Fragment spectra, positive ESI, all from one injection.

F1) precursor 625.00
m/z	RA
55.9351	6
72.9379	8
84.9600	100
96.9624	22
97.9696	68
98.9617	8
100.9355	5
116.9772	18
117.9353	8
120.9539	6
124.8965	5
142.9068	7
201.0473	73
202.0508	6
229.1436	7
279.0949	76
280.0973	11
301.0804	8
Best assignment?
Reads as inorganic or metal-containing ion. (p = 0.80). tR 18 s.

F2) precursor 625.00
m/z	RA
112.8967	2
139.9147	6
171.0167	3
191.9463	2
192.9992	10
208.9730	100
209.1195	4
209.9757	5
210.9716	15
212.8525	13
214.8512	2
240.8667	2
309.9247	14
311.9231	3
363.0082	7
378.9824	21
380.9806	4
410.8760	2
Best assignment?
Reads as inorganic or metal-containing ion. (p = 0.80). tR 25 s.

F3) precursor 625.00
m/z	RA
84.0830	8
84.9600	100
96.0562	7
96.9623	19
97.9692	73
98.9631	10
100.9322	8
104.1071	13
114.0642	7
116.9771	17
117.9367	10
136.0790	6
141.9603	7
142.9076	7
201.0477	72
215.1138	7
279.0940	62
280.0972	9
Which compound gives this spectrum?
Reads as inorganic or metal-containing ion. A better scan would help confirm this. (p = 0.78). tR 20 s.

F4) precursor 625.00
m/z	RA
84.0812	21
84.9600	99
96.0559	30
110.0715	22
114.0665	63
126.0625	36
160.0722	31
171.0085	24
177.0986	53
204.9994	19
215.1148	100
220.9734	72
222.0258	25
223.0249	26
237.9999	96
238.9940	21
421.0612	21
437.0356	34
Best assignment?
Reads as inorganic or metal-containing ion. A better scan would help confirm this. (p = 0.78). tR 23 s.

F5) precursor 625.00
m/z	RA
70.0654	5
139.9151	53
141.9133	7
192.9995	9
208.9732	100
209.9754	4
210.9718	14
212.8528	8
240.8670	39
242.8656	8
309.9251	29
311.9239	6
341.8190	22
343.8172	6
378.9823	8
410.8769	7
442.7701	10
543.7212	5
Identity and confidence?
Reads as inorganic or metal-containing ion. (p = 0.80). tR 25 s.

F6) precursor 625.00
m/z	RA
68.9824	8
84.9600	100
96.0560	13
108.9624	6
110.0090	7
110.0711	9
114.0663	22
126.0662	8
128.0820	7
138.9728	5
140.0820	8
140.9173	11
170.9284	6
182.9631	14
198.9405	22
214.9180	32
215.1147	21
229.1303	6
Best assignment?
Reads as inorganic or metal-containing ion. A better scan would help confirm this. (p = 0.78). tR 21 s.

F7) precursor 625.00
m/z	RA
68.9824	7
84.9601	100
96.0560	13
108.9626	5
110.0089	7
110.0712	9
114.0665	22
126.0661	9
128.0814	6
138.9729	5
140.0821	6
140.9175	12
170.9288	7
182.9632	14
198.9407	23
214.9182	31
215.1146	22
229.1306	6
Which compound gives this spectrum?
Reads as inorganic or metal-containing ion. A better scan would help confirm this. (p = 0.78). tR 22 s.

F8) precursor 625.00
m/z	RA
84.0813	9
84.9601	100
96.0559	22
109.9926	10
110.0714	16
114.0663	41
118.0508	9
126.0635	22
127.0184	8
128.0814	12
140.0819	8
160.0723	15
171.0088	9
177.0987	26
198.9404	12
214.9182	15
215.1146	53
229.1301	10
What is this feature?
Reads as inorganic or metal-containing ion. A better scan would help confirm this. (p = 0.78). tR 23 s.

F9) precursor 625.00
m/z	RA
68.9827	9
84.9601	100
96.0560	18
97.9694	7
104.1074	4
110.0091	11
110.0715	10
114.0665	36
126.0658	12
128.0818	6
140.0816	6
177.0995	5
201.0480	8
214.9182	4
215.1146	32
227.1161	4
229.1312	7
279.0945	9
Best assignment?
Reads as inorganic or metal-containing ion. A better scan would help confirm this. (p = 0.78). tR 20 s.

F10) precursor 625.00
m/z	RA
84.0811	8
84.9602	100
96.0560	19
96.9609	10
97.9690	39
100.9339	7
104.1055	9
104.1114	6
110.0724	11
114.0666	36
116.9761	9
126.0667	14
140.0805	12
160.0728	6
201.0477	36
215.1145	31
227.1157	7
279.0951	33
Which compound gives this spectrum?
Reads as inorganic or metal-containing ion. A better scan would help confirm this. (p = 0.78). tR 20 s.

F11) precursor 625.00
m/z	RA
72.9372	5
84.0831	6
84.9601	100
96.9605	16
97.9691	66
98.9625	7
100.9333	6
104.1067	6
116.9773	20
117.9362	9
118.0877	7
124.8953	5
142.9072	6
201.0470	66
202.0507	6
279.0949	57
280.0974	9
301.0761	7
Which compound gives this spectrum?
Reads as inorganic or metal-containing ion. A better scan would help confirm this. (p = 0.78). tR 19 s.

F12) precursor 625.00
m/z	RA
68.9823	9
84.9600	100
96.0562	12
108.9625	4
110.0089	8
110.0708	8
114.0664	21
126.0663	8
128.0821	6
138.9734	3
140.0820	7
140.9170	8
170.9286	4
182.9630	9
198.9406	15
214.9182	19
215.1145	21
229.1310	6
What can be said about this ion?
Reads as inorganic or metal-containing ion. A better scan would help confirm this. (p = 0.78). tR 21 s.

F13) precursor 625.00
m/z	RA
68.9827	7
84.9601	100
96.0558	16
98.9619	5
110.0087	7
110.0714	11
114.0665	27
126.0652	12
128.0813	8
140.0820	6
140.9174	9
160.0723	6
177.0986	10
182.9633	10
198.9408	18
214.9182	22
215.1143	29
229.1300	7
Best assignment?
Reads as inorganic or metal-containing ion. A better scan would help confirm this. (p = 0.78). tR 22 s.

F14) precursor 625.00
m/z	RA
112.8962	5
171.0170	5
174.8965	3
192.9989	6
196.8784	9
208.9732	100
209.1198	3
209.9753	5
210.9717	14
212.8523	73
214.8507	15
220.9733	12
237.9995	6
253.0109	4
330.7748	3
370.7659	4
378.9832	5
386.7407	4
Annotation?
Reads as inorganic or metal-containing ion. (p = 0.80). tR 25 s.

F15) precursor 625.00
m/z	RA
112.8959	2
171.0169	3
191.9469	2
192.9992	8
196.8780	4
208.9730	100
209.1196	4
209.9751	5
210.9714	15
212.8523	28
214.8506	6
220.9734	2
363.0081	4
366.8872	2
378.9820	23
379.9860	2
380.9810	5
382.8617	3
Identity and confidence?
Reads as inorganic or metal-containing ion. (p = 0.80). tR 25 s.

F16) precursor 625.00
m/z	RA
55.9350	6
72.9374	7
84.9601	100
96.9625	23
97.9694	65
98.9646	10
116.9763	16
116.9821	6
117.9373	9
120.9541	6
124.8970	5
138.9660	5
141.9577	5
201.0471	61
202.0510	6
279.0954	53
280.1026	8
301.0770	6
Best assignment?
Reads as inorganic or metal-containing ion. (p = 0.80). tR 19 s.

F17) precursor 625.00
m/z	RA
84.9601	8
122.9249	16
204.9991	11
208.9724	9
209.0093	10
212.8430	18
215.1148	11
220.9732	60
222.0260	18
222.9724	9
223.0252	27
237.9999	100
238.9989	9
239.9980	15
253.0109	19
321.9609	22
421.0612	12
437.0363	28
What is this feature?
Reads as inorganic or metal-containing ion. A better scan would help confirm this. (p = 0.78). tR 23 s.

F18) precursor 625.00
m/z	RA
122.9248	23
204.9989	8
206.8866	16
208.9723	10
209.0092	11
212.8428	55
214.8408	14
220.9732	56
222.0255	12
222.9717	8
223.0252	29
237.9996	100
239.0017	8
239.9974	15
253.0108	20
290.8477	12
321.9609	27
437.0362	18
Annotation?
Reads as inorganic or metal-containing ion. A better scan would help confirm this. (p = 0.78). tR 24 s.

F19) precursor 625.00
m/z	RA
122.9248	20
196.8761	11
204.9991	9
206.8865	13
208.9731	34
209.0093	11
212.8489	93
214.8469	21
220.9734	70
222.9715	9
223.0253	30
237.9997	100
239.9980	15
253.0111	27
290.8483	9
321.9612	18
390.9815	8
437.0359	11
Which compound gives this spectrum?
Reads as inorganic or metal-containing ion. (p = 0.80). tR 24 s.

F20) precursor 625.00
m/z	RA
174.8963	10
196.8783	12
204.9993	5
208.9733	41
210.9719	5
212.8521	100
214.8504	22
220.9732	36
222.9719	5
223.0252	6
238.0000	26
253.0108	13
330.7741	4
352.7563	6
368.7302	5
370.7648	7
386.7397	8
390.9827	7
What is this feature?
Reads as inorganic or metal-containing ion. (p = 0.80). tR 24 s.

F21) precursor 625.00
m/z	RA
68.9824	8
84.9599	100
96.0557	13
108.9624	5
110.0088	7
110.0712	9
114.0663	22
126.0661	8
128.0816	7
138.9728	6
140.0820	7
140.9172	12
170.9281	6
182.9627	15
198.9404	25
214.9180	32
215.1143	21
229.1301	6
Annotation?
Reads as inorganic or metal-containing ion. A better scan would help confirm this. (p = 0.78). tR 22 s.

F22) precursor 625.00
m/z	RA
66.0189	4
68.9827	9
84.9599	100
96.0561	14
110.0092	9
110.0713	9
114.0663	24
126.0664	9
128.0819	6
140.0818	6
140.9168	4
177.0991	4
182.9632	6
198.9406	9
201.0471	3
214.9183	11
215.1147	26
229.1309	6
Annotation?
Reads as inorganic or metal-containing ion. A better scan would help confirm this. (p = 0.78). tR 21 s.

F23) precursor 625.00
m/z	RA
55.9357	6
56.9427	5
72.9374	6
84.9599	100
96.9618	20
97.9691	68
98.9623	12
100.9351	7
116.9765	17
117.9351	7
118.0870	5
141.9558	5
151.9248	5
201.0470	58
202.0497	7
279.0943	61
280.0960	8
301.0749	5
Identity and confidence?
Reads as inorganic or metal-containing ion. (p = 0.80). tR 19 s.

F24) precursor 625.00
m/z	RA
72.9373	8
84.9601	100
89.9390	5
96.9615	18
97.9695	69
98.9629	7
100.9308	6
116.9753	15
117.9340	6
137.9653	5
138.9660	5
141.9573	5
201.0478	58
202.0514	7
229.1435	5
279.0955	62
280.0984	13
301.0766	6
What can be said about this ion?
Reads as inorganic or metal-containing ion. (p = 0.80). tR 19 s.

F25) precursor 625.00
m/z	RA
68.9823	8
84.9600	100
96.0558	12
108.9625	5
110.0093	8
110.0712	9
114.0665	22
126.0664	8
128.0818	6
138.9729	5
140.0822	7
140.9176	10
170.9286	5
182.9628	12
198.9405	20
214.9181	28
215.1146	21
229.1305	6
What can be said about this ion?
Reads as inorganic or metal-containing ion. A better scan would help confirm this. (p = 0.78). tR 21 s.

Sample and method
Source given for the study: cover crops
Material: root exudate
Setting: hydroponic
Method: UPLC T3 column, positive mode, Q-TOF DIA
Study: CoverCrop RootExudates LCMS/MS DIA
